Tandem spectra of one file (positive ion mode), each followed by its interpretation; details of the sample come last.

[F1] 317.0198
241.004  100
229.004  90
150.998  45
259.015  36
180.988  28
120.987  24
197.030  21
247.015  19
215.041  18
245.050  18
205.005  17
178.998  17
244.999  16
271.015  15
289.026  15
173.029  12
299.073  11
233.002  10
Likely inorganic or metal-containing ion. A better scan would help confirm this. tR 16 s.

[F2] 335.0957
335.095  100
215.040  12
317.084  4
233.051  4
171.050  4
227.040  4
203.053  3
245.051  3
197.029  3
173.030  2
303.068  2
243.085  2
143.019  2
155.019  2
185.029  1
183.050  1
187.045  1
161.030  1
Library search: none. Candidate ion formulas, none certain: C11H20NaO10+, score 0.38. Mass differences fit H2O to 317.084, C5H8O4 to 203.053. tR 18 s.

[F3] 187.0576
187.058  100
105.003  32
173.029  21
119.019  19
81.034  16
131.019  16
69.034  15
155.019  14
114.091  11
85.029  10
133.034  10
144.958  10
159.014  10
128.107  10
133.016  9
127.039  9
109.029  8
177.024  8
Tentative composition C6H12NaO5+. The call may need more than this one scan. tR 21 s.

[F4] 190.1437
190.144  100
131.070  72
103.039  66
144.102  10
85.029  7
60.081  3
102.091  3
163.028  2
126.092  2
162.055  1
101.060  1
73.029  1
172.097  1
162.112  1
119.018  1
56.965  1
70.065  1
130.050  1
Likely [(2R)-4-ethoxy-2-hydroxy-4-oxobutyl]-trimethylazanium, CCOC(=O)CC(O)C[N+](C)(C)C (C9H20NO3, [M]+). tR 23 s.
Chance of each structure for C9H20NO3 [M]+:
  [(2R)-4-ethoxy-2-hydroxy-4-oxobutyl]-trimethylazanium, CCOC(=O)CC(O)C[N+](C)(C)C 71%
  other 29%
Peaks:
  85.029 = C4H5O2+ acylcarnitine marker
  103.039 = C4H7O3+ (C5H13N lost)
  131.070 = C6H11O3+ (*CC(O)CC(=O)OCC)
  144.102 = C7H14NO2+ (C2H6O lost)
  190.144 = C9H20NO3+ precursor

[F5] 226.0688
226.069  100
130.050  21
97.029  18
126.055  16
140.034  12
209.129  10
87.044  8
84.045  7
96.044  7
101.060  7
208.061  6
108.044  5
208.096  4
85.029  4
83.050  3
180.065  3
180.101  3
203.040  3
Tentative composition C8H13NNaO5+. A better scan would help confirm this. tR 23 s.
Peaks:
  83.050 = C5H7O+
  84.045 = C4H6NO+
  85.029 = C4H5O2+
  87.044 = C4H7O2+
  96.044 = C5H6NO+
  97.029 = C5H5O2+
  101.060 = C5H9O2+
  108.044 = C6H6NO+
  126.055 = C6H8NO2+
  130.050 = C5H8NO3+ (C3H5NaO2 lost)
  140.034 = C6H6NO3+ (C2H7NaO2 lost)
  226.069 = C8H13NNaO5+ precursor

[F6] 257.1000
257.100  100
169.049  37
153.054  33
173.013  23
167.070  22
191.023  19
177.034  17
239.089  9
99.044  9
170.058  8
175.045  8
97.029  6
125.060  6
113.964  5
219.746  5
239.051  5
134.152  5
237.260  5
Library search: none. No formula scored well. Mass differences fit H2O to 239.089. Fragments with one fitting formula: 169.049 C8H9O4+, 153.054 C8H9O3+, 99.044 C5H7O2+. tR 27 s.

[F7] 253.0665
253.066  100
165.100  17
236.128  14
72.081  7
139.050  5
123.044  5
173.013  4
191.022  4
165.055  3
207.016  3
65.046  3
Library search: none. No formula scored well. Fragments with one fitting formula: 123.044 C7H7O2+, 72.081 C4H10N+. tR 32 s.

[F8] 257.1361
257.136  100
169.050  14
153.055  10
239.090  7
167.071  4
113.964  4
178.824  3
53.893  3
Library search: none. No formula scored well. tR 32 s.

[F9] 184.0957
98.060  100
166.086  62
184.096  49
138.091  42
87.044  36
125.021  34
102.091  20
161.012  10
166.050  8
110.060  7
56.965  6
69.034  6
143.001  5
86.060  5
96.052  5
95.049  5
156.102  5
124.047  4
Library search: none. No formula scored well. Mass differences fit H2O to 166.086, CH2O2 to 138.091. Fragments with one fitting formula: 138.091 C8H12NO+, 110.060 C6H8NO+, 102.091 C5H12NO+, 98.060 C5H8NO+, 87.044 C4H7O2+, 86.060 C4H8NO+, 69.034 C4H5O+. tR 36 s.

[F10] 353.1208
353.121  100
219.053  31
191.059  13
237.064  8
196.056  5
Tentative composition C13H25N2O5S2+. A better scan would help confirm this. tR 38 s.

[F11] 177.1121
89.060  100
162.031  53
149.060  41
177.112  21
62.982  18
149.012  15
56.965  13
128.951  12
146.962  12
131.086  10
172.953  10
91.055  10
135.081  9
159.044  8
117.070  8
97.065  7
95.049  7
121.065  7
The ion is C8H17O4+. tR 40 s.

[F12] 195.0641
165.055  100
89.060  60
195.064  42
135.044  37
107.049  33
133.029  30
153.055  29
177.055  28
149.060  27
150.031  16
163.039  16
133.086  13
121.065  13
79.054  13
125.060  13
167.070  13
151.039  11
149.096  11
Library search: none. No formula scored well. Mass differences fit CO to 167.070, CH2O to 165.055, C2H4O2 to 135.044, C2H2O3 to 121.065. Fragments with one fitting formula: 153.055 C8H9O3+, 133.086 C6H13O3+, 125.060 C7H9O2+, 121.065 C8H9O+, 107.049 C7H7O+, 89.060 C4H9O2+, 79.054 C6H7+. Possible markers: 89.060 (polyethylene glycol unit). tR 42 s.

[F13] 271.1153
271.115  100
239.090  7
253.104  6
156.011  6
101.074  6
Tentative composition C11H20NaO6+. tR 44 s.
Peaks:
  239.090 = C10H16NaO5+ (CH4O lost)
  253.104 = C11H18NaO5+ (H2O lost)
  271.115 = C11H20NaO6+ precursor

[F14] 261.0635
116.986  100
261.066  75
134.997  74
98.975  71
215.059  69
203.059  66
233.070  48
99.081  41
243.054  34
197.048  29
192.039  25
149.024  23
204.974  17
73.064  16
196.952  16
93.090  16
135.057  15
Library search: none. No formula scored well. Mass differences fit H2O to 243.054, CO to 233.070, CH2O2 to 215.059, CH2O2 + H2O to 197.048. Fragments with one fitting formula: 99.081 C6H11O+. tR 71 s.

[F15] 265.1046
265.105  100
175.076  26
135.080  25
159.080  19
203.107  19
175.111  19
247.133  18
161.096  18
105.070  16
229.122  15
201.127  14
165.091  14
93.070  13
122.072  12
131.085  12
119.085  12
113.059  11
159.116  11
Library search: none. No formula scored well. Fragments with one fitting formula: 165.091 C10H13O2+, 135.080 C9H11O+, 122.072 C6H8N3+, 119.085 C9H11+, 105.070 C8H9+, 93.070 C7H9+. tR 84 s.

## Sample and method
Species: Homo sapiens
MS platform: Q Exactive
Study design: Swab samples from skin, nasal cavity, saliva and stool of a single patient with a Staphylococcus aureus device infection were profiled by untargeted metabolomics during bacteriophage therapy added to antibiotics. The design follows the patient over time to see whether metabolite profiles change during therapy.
Treatment: bacteriophage therapy with antibiotics
Method: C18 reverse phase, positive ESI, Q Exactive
Extract: ethanol-water (9:1)
Material: feces swab
Time: day 16
Clinical group: Staphylococcus aureus device infection
Study: Bacteriophage
